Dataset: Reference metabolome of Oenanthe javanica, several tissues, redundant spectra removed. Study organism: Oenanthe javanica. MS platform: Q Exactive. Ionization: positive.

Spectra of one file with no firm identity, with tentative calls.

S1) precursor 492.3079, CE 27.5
strong (>30%): 337.2732 [C21H37O3+]
medium (5-30%): 95.0860 [C7H11+] 93.0703 [C7H9+] 83.0861 [C6H11+] 81.0705 [C6H9+] 79.0549 [C6H7+] 69.0706 [C5H9+] 67.0549 [C5H7+] 58.0659 [C3H8N+] 55.0550 [C4H7+]
-> Likely formula C24H46NO7P ([M+H]+, ion C24H47NO7P+). Likely class: Glycerophospholipids.
Possible structures for C24H46NO7P [M+H]+ (probability): CCCCCC=CCC=CCCCCCCCC(=O)OC(CO)COP(=O)(O)OCCNC (in silico), p=0.09; CCCCCC=CCC=CCCCCCCCC(=O)OCC(O)COP(=O)(O)OCCNC (in silico), p=0.06; not listed, p=0.85

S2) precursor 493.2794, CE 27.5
strong (>30%): 493.2796 [C27H41O8+ (precursor)] 211.1328 [C12H19O3+] 193.1223 [C12H17O2+] 95.0496 [C6H7O+] 93.0704 [C7H9+] 91.0547 [C7H7+] 81.0705 [C6H9+] 81.0341 [C5H5O+] 79.0549 [C6H7+] 67.0550 [C5H7+]
-> Ion formula probably C27H41O8+.

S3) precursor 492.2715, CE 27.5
strong (>30%): 351.2527 [C21H35O4+] 277.2160 [C18H29O2+] 179.1429 [C12H19O+]
medium (5-30%): 95.0860 [C7H11+] 93.0703 [C7H9+] 91.0547 [C7H7+] 81.0705 [C6H9+] 79.0548 [C6H7+] 71.0862 [C5H11+] 67.0550 [C5H7+]
-> Ion formula probably C23H43NO8P+. Likely class: Glycerophospholipids.

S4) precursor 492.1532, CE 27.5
strong (>30%): 330.1002 [C14H20NO6S+] 241.0526 88.0398 [C3H6NO2+]
medium (5-30%): 243.0682 226.0293 211.0421 [C10H11O3S+] 209.0806 [C11H13O4+] 209.0264 [C10H9O3S+] 149.0596 [C9H9O2+] 85.0289 [C4H5O2+]
-> Ion formula probably C20H30NO11S+.

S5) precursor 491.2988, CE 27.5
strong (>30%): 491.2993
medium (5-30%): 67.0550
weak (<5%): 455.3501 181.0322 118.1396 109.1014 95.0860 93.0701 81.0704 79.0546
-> Small ions: 109.1014 C8H13+, 95.0860 C7H11+, 93.0701 C7H9+, 81.0704 C6H9+, 79.0546 C6H7+. No formula scored well. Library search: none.

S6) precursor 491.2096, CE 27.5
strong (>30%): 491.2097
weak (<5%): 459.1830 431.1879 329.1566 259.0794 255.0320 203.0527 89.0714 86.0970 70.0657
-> Losses from the precursor: C6H10O5 to 329.1566. Small ions: 89.0714 C3H9N2O+, 86.0970 C5H12N+, 70.0657 C4H8N+. No formula scored well. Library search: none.

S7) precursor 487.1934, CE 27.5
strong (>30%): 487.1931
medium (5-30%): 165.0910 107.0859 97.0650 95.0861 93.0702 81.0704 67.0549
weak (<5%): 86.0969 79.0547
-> Small ions: 107.0859 C8H11+, 97.0650 C6H9O+, 95.0861 C7H11+, 93.0702 C7H9+, 86.0969 C5H12N+, 81.0704 C6H9+, 79.0547 C6H7+. No formula scored well. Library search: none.

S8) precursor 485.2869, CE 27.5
strong (>30%): 313.2731 [C19H37O3+]
medium (5-30%): 155.0101 [C3H8O5P+] 98.9846 [H4O4P+] 95.0858 [C7H11+] 85.1016 [C6H13+] 81.0704 [C6H9+] 71.0862 [C5H11+] 69.0706 [C5H9+] 67.0549 [C5H7+] 57.0707 [C4H9+]
-> A weak lead: LPG 16:0, C22H45O9P, [M+H]+.

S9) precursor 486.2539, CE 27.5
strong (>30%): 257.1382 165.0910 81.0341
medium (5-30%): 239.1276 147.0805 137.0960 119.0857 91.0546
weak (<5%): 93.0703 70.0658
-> Ranked ion formulas (unconfirmed): C20H40NO12+ (88% of fragment height). If right, neutral C20H36O12, [M+NH4]+. If C20H40NO12+: assigned ions: 257.1382 C13H21O5+, 239.1276 C13H19O4+, 165.0910 C10H13O2+, 147.0805 C10H11O+, 137.0960 C9H13O+, 119.0857 C9H11+, 93.0703 C7H9+, 91.0546 C7H7+, 81.0341 C5H5O+. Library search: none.

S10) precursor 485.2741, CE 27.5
strong (>30%): 323.2217 [C19H31O4+] 231.1743 [C16H23O+] 213.1637 [C16H21+] 147.1166 [C11H15+] 133.1011 [C10H13+] 119.0857 [C9H11+] 105.0701 [C8H9+] 93.0702 [C7H9+] 91.0548 [C7H7+]
medium (5-30%): 81.0704 [C6H9+]
-> A weak lead: MGMG 16:4, C25H40O9, [M+H]+.

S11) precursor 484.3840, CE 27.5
strong (>30%): 133.0859 [C6H13O3+] 89.0602 [C4H9O2+]
medium (5-30%): 467.3599 [C24H51O8+ (NH3 lost)] 327.2015 [C14H31O8+] 229.2156 [C14H29O2+] 177.1120 [C8H17O4+] 85.1017 [C6H13+] 73.0654 [C4H9O+] 71.0862 [C5H11+] 57.0707 [C4H9+]
-> [M+NH4]+ of C24H50O8; a weak lead is CCCCCCCCCCOCCOCCOCCOCCOCCOCCOCCO or something close to it. Likely class: Organooxygen compounds.
Possible structures for C24H50O8 [M+NH4]+ (probability): CCCCCCCCCCOCCOCCOCCOCCOCCOCCOCCO, p=0.67; not listed, p=0.33

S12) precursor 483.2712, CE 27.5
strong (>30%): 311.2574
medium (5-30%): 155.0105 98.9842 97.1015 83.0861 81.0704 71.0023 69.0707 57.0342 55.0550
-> Composition C22H44O9P+; not identified further.

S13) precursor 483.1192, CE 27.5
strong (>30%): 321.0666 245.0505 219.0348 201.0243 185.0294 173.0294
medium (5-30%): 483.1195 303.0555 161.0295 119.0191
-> Losses from the precursor: C6H10O5 to 321.0666, C6H12O6 to 303.0555. No formula scored well. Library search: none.

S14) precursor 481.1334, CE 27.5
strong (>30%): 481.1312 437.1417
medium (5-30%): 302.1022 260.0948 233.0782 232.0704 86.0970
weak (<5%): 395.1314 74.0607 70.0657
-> Small ions: 86.0970 C5H12N+. No formula scored well. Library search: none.

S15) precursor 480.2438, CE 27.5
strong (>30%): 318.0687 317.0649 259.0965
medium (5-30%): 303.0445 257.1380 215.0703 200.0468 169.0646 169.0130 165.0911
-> No formula scored well. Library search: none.

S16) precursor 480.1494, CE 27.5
strong (>30%): 259.0963 [C15H15O4+] 215.0701 [C13H11O3+] 97.0652 [C6H9O+]
medium (5-30%): 445.1117 318.0688 173.0233 169.0131 [C7H5O5+] 163.0389 [C9H7O3+] 161.0235 [C9H5O3+] 123.0077
-> Ion formula probably C22H26NO11+.

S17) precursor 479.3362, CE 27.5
strong (>30%): 461.3254 [C28H45O5+ (H2O lost)] 109.1015 [C8H13+] 107.0859 [C8H11+] 95.0860 [C7H11+] 93.0703 [C7H9+] 81.0705 [C6H9+] 79.0549 [C6H7+] 67.0550 [C5H7+] 55.0551 [C4H7+]
medium (5-30%): 479.3360 [C28H47O6+ (precursor)]
-> Ion formula probably C28H47O6+.

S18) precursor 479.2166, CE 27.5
strong (>30%): 317.0652 233.1493 [C10H21N2O4+] 104.0532 [C4H10NS+] 74.0607 [C3H8NO+] 56.0503 [C3H6N+]
medium (5-30%): 302.0420 247.0746 [C9H15N2O4S+] 215.1389 [C10H19N2O3+] 86.0970 [C5H12N+] 61.0114 [C2H5S+]
-> Likely formula C19H34N4O8S ([M+H]+, ion C19H35N4O8S+).
Possible structures for C19H34N4O8S [M+H]+ (probability): CSCCC(N)C(=O)NC(CC(=O)O)C(=O)NC(C(=O)NC(CC(C)C)C(=O)O)C(C)O (in silico), p=0.13; CCC(C)C(NC(=O)C(NC(=O)C(CC(=O)O)NC(=O)C(N)CCSC)C(C)O)C(=O)O (in silico), p=0.04; not listed, p=0.83

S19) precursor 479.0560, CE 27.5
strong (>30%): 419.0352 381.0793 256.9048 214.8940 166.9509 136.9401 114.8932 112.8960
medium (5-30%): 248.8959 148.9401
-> Reads as inorganic or metal-containing ion.

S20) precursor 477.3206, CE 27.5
strong (>30%): 231.1742 [C16H23O+] 213.1635 [C16H21+] 147.1165 [C11H15+] 133.1012 [C10H13+] 119.0857 [C9H11+] 109.1014 [C8H13+] 105.0702 [C8H9+] 91.0547 [C7H7+] 81.0705 [C6H9+] 67.0549 [C5H7+]
-> Ion formula probably C28H45O6+.

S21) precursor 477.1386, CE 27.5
strong (>30%): 427.1017 [C22H19O9+ (CH6O2 lost)] 409.0911 [C22H17O8+ (CH8O3 lost)] 381.0962 [C21H17O7+ (C2H8O4 lost)] 329.0649 313.0700
medium (5-30%): 353.1015 [C20H17O6+] 343.0806 [C18H15O7+] 338.0774 301.0701 298.0468 [C16H10O6+•]
-> Likely formula C23H24O11 ([M+H]+, ion C23H25O11+). Likely class: Flavonoids.

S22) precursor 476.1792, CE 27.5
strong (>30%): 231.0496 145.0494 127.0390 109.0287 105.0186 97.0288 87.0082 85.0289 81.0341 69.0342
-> Small ions: 127.0390 C6H7O3+, 109.0287 C6H5O2+, 105.0186 C3H5O4+, 97.0288 C5H5O2+, 87.0082 C3H3O3+, 85.0289 C4H5O2+, 81.0341 C5H5O+. No formula scored well. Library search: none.

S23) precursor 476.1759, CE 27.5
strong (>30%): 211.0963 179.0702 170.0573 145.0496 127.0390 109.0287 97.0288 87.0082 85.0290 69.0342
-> Ranked ion formulas (unconfirmed): C20H30NO12+ (80% of fragment height). If right, neutral C20H26O12, [M+NH4]+. If C20H30NO12+: fragments: 211.0963 C11H15O4+, 179.0702 C10H11O3+, 145.0496 C6H9O4+, 127.0390 C6H7O3+, 109.0287 C6H5O2+, 97.0288 C5H5O2+, 87.0082 C3H3O3+, 85.0290 C4H5O2+, 69.0342 C4H5O+. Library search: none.

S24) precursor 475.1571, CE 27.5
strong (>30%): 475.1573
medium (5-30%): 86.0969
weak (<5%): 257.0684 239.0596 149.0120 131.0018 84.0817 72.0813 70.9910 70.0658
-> Small ions: 86.0969 C5H12N+, 72.0813 C4H10N+. No formula scored well. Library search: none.

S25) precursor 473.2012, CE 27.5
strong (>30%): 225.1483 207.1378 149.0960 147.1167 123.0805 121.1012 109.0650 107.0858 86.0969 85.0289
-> Losses from the precursor: C12H20O10 to 149.0960. Small ions: 149.0960 C10H13O+, 147.1167 C11H15+, 123.0805 C8H11O+, 121.1012 C9H13+, 109.0650 C7H9O+, 107.0858 C8H11+, 86.0969 C5H12N+, 85.0289 C4H5O2+. No formula scored well. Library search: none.

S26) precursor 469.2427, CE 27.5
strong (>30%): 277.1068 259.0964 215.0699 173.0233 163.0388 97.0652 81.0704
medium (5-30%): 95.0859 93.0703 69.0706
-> Ranked ion formulas (unconfirmed): C24H37O9+ (83% of fragment height). If right, neutral C24H36O9, [M+H]+. If C24H37O9+: main product ions: 277.1068 C15H17O5+, 215.0699 C13H11O3+, 163.0388 C9H7O3+, 97.0652 C6H9O+, 95.0859 C7H11+, 93.0703 C7H9+, 81.0704 C6H9+, 69.0706 C5H9+. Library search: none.

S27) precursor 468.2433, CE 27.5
strong (>30%): 257.1380 [C13H21O5+] 165.0909 [C10H13O2+] 81.0340 [C5H5O+]
medium (5-30%): 239.1276 [C13H19O4+] 147.0801 [C10H11O+] 137.0960 [C9H13O+] 119.0856 [C9H11+] 91.0546 [C7H7+]
weak (<5%): 121.0648 [C8H9O+] 85.0289 [C4H5O2+]
-> Ion formula probably C20H38NO11+. The call may need more than this one scan.

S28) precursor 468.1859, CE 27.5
strong (>30%): 259.0965 [C15H15O4+] 241.0856 [C15H13O3+] 163.0389 [C9H7O3+]
medium (5-30%): 145.0284 [C9H5O2+] 135.0439 [C8H7O2+] 97.0651 [C6H9O+] 91.0550 [C7H7+] 79.0548 [C6H7+] 69.0707 [C5H9+] 67.0550 [C5H7+]
-> Likely formula C22H26O10 ([M+NH4]+, ion C22H30NO10+).

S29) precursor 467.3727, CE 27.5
strong (>30%): 467.3731 [C28H51O5+ (precursor)] 109.1014 [C8H13+] 81.0704 [C6H9+] 67.0550 [C5H7+] 57.0707 [C4H9+]
medium (5-30%): 173.1173 [C9H17O3+] 95.0860 [C7H11+] 85.1018 [C6H13+] 83.0860 [C6H11+] 71.0862 [C5H11+]
-> Ion formula probably C28H51O5+.

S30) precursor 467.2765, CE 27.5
strong (>30%): 313.2733 [C19H37O3+] 155.0103 [C3H8O5P+] 98.9845 [H4O4P+] 67.0549 [C5H7+] 57.0707 [C4H9+]
medium (5-30%): 109.1015 [C8H13+] 95.0860 [C7H11+] 85.1017 [C6H13+] 81.0705 [C6H9+] 71.0862 [C5H11+]
-> Ion formula probably C22H44O8P+. Likely class: Glycerophospholipids.

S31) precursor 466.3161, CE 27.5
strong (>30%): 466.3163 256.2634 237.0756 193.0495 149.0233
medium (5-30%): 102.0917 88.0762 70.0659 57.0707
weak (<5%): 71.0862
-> Ranked ion formulas (unconfirmed): C26H44NO6+ (76% of fragment height). If C26H44NO6+: assigned ions: 256.2634 C16H34NO+, 237.0756 C12H13O5+, 193.0495 C10H9O4+, 149.0233 C8H5O3+, 102.0917 C5H12NO+, 88.0762 C4H10NO+, 71.0862 C5H11+, 70.0659 C4H8N+, 57.0707 C4H9+. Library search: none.

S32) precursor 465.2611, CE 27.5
strong (>30%): 311.2578 [C19H35O3+] 155.0103 [C3H8O5P+] 98.9846 [H4O4P+]
medium (5-30%): 447.2509 [C22H40O7P+ (H2O lost)] 97.1016 [C7H13+] 83.0862 [C6H11+] 69.0706 [C5H9+] 67.0550 [C5H7+] 55.0551 [C4H7+] 55.0187 [C3H3O+]
-> A weak lead: LPG 16:1, C22H43O9P, [M+H-H2O]+.

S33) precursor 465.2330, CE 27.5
strong (>30%): 329.0653 303.0497 285.1693 [C15H25O5+] 211.1328 [C12H19O3+] 193.1223 [C12H17O2+] 81.0341 [C5H5O+]
medium (5-30%): 267.1591 [C15H23O4+] 95.0496 [C6H7O+] 91.0548 [C7H7+] 85.0289 [C4H5O2+]
-> Likely formula C21H36O11 ([M+H]+, ion C21H37O11+).

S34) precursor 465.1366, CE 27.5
strong (>30%): 465.1374 [C20H26NaO11+ (precursor)] 421.1469 [C19H26NaO9+ (CO2 lost)]
medium (5-30%): 379.1355 95.0495 [C6H7O+] 93.0704 [C7H9+] 91.0547 [C7H7+] 81.0705 [C6H9+] 81.0341 [C5H5O+] 79.0548 [C6H7+] 67.0550 [C5H7+]
-> Ion formula probably C20H26NaO11+.
